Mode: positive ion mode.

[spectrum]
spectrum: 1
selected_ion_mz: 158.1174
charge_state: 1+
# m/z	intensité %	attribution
55.9351	10
72.0814	16
90.9771	33
95.0859	100	C7H11+
96.0893	8
97.0078	8
98.0967	12
106.9922	15
113.9638	6
125.0025	16
128.9508	10
131.9743	6
135.9454	6
141.0909	9	C8H13O2+
Annotation: Likely formula C8H12O2 ([M+NH4]+, ion C8H16NO2+). It comes off at 5.3 min.

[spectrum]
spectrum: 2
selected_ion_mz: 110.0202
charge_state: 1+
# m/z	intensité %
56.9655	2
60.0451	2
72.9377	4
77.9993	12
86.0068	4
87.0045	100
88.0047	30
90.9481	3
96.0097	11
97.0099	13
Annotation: Likely magnesium adduct ion: MgC2H4N3O+. It comes off at 5.3 min.

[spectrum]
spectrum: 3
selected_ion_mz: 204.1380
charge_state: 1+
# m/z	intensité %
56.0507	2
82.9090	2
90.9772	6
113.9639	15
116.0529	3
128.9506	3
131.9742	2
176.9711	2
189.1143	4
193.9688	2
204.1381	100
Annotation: Reads as inorganic or metal-containing ion. It comes off at 5.4 min.

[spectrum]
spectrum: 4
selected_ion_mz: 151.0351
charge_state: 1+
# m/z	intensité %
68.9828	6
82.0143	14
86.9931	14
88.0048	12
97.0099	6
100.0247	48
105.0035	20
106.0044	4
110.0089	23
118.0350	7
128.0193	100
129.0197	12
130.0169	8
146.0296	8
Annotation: Likely magnesium adduct ion: MgC5H7N2O2+. It comes off at 5.4 min.

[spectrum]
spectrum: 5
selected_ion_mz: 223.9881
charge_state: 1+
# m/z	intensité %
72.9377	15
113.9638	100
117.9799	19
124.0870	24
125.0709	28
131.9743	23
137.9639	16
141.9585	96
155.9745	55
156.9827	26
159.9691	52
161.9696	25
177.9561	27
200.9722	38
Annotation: Reads as inorganic or metal-containing ion. It comes off at 5.4 min.

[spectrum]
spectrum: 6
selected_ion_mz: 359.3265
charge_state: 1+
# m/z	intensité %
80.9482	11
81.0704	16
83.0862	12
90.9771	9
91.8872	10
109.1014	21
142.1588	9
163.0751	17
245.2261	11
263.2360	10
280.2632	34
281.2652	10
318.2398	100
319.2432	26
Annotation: Unassigned. It comes off at 5.4 min.

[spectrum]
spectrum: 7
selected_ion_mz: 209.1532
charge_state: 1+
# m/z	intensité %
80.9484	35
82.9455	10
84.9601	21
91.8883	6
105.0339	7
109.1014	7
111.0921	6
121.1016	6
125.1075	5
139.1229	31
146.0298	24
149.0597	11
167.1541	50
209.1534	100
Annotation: Tentative composition C13H21O2+. This scan alone may not settle the call. Some main peaks are unassigned, so the spectrum may be mixed. It comes off at 5.4 min.

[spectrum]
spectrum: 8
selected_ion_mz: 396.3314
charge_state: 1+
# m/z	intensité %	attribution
57.0706	25	C4H9+
71.0861	22	C5H11+
80.9485	4
85.1017	22	C6H13+
87.0445	5	C4H7O2+
89.0602	100	C4H9O2+
101.0713	5
133.0859	48	C6H13O3+
153.0124	4
229.2156	4
239.1482	18	C10H23O6+
310.2907	4
357.1458	6
379.3058	12	C20H43O6+
Annotation: Tentatively 2-[2-[2-[2-(2-decoxyethoxy)ethoxy]ethoxy]ethoxy]ethanol, CCCCCCCCCCOCCOCCOCCOCCOCCO or a related isomer (C20H42O6, [M+NH4]+). Class: Organooxygen compounds. It comes off at 5.4 min.
Candidates for C20H42O6 [M+NH4]+, with the chance of each: 2-[2-[2-[2-(2-decoxyethoxy)ethoxy]ethoxy]ethoxy]ethanol, CCCCCCCCCCOCCOCCOCCOCCOCCO, p=0.50; CCCCC(C)CCCCOCCOCCOCCOCCOCCO, p=0.06; CCCCCCC(C)CCOCCOCCOCCOCCOCCO, p=0.05; CC(C)CCCCCCCOCCOCCOCCOCCOCCO, p=0.04; CCCCCC(C)CCCOCCOCCOCCOCCOCCO, p=0.04; other, p=0.31

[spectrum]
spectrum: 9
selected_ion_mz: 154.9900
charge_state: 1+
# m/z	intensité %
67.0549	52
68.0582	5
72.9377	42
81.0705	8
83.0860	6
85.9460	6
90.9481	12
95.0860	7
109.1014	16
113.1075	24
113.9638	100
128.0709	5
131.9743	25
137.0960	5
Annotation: Likely iron adduct ion: FeC4H7N2O+. It comes off at 5.4 min.

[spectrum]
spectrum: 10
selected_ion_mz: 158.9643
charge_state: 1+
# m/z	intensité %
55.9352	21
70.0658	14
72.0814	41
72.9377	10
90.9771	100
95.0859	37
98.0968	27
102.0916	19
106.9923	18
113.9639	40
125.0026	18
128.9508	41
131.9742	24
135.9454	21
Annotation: Reads as inorganic or metal-containing ion. It comes off at 5.4 min.

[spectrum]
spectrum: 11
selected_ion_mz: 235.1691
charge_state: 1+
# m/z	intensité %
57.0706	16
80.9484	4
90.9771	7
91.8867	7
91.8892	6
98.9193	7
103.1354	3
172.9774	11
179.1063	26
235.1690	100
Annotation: Likely 3,5-Ditert-butyl-4-hydroxybenzaldehyde, CC(C)(C)c1cc(C=O)cc(C(C)(C)C)c1O (C15H22O2, [M+H]+). It comes off at 5.5 min.

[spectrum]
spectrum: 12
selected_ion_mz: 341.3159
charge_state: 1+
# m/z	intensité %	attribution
81.0704	27	C6H9+
83.0860	20	C6H11+
95.0859	30	C7H11+
107.0858	19	C8H11+
109.1014	17	C8H13+
121.1013	33	C9H13+
135.1168	38	C10H15+
149.1324	16	C11H17+
233.2261	58	C17H29+
243.2103	23
261.2210	27
279.2315	35
296.2580	100	C18H34NO2+
297.2614	22
Annotation: Tentative composition C20H41N2O2+. This scan alone may not settle the call. It comes off at 5.5 min.
Candidates for C20H40N2O2 [M+H]+, with the chance of each: CC(C)CCC(CC(=O)NCCCN(C)C)C1CCOC(C)(C)C1, p=0.20; other, p=0.80

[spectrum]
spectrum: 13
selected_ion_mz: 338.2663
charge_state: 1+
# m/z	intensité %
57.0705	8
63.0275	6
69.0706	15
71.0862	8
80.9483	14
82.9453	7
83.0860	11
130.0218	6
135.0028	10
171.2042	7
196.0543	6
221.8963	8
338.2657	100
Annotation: Tentative composition C18H37NNaO3+. This ion alone may not settle the call. It comes off at 5.5 min.

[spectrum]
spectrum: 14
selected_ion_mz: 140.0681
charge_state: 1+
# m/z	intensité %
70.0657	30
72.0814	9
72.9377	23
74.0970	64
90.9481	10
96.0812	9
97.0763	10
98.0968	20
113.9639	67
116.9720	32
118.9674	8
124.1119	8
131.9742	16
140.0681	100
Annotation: No confident match or formula. It comes off at 5.5 min.

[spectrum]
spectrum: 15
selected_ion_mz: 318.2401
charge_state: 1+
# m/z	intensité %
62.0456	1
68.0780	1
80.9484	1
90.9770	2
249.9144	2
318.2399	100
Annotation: Ion formula C18H33NNaO2+; adduct and structure open. This ion alone may not settle the call. It comes off at 5.6 min.

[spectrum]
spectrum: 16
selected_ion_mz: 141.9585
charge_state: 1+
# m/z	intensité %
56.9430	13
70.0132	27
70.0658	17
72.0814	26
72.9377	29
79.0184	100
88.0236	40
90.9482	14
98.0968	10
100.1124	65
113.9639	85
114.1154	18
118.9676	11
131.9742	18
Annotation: Likely iron adduct ion: FeC3H4NO2+. This scan alone may not settle the call. It comes off at 5.6 min.

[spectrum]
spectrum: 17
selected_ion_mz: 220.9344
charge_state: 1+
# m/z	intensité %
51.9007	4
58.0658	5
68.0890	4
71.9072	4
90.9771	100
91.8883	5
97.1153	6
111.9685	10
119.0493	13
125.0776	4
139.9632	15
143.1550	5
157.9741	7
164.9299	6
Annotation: Reads as inorganic or metal-containing ion. It comes off at 5.6 min.

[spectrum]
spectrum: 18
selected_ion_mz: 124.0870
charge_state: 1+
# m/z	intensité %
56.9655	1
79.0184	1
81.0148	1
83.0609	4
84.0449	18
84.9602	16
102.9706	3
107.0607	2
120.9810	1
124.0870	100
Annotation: Ion formula C6H10N3+; adduct and structure open. This scan alone may not settle the call. It comes off at 5.6 min.

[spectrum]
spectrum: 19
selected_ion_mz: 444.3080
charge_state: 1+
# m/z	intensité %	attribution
55.0550	18	C4H7+
57.0706	46	C4H9+
59.0498	5	C3H7O+
83.0860	22	C6H11+
90.9771	10
98.9845	9	H4O4P+
101.0964	26	C6H13O+
124.9999	8	C2H6O4P+
143.0103	19	C2H8O5P+
199.0728	100	C6H16O5P+
299.1616	68	C12H28O6P+
300.1652	8
399.2492	31
400.2539	6
Annotation: Likely formula C20H43O7P ([M+NH4]+, ion C20H47NO7P+). It comes off at 5.6 min.

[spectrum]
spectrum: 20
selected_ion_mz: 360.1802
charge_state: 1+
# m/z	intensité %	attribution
90.9771	3
105.0338	49	C7H5O+
106.0372	4
163.0752	100	C10H11O2+
164.0786	13
Annotation: [M+NH4]+ of C20H22O5; best candidate, uncertain: Di(propylene glycol) dibenzoate, CC(COCC(C)OC(=O)c1ccccc1)OC(=O)c1ccccc1. Class: Benzene and substituted derivatives. It comes off at 5.6 min.
Candidates for C20H22O5 [M+NH4]+, with the chance of each: Di(propylene glycol) dibenzoate, CC(COCC(C)OC(=O)c1ccccc1)OC(=O)c1ccccc1, p=0.63; 2-(2-benzoyloxypropoxy)propyl benzoate, CC(COC(=O)c1ccccc1)OCC(C)OC(=O)c1ccccc1, p=0.14; 2-(1-benzoyloxypropan-2-yloxy)propyl benzoate, CC(COC(=O)c1ccccc1)OC(C)COC(=O)c1ccccc1, p=0.06; 3-(3-benzoyloxypropoxy)propyl benzoate, O=C(OCCCOCCCOC(=O)c1ccccc1)c1ccccc1, p=0.04; other, p=0.13

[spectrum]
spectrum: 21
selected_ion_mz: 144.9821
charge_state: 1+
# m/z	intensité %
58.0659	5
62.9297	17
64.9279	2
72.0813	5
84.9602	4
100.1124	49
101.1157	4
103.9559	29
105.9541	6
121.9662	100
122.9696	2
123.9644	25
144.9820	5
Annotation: Reads as inorganic or metal-containing ion. It comes off at 5.6 min.

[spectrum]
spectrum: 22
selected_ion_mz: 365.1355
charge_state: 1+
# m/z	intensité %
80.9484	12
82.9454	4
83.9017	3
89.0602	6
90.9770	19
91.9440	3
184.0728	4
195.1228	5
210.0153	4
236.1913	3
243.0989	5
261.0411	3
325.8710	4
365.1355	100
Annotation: Tentative composition C20H22NaO5+. This ion alone may not settle the call. It comes off at 5.7 min.

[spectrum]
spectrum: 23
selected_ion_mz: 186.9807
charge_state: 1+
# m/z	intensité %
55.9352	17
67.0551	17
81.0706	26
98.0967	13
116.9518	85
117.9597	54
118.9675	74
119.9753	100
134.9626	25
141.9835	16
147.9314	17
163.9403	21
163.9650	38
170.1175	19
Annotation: Reads as inorganic or metal-containing ion. It comes off at 5.7 min.

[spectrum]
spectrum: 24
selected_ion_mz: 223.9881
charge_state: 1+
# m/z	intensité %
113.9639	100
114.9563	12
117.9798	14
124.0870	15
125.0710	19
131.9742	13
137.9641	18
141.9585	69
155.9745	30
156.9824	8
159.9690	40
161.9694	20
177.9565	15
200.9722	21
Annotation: Reads as inorganic or metal-containing ion. It comes off at 5.7 min.

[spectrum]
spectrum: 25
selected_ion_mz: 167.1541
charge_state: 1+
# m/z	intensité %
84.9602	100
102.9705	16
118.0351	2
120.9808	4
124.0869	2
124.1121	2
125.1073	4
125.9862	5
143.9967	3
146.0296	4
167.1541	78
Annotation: Tentative composition C10H19N2+. This spectrum alone may not be enough to confirm it. Some main peaks are unassigned, so the spectrum may be mixed. It comes off at 5.7 min.

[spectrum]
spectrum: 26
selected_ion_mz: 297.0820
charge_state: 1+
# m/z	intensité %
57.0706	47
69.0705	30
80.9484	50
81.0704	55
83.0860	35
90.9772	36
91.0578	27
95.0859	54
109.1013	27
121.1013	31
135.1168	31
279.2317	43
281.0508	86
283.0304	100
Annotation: Reads as metal adduct ion. This scan alone may not settle the call. It comes off at 5.8 min.

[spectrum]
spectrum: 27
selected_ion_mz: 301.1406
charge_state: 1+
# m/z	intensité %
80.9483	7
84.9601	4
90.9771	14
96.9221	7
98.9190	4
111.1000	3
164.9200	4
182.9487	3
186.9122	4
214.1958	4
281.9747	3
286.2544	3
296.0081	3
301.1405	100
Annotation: Tentative composition C16H22NaO4+. This scan alone may not settle the call. It comes off at 5.8 min.

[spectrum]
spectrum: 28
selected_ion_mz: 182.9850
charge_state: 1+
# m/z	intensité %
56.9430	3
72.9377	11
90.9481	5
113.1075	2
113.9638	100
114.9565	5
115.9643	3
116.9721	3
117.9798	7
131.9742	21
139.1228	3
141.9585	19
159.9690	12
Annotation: Reads as inorganic or metal-containing ion. It comes off at 5.8 min.

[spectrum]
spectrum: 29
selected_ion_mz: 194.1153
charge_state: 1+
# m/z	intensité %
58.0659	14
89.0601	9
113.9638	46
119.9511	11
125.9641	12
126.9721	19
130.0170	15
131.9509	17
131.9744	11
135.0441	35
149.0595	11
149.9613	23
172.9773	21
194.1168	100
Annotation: Reads as inorganic or metal-containing ion. This scan alone may not settle the call. It comes off at 5.8 min.

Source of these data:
Acquired on: Q Exactive
Study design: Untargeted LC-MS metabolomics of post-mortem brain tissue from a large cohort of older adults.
Run type: blank
Dataset: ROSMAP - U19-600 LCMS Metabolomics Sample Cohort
Keywords: brain
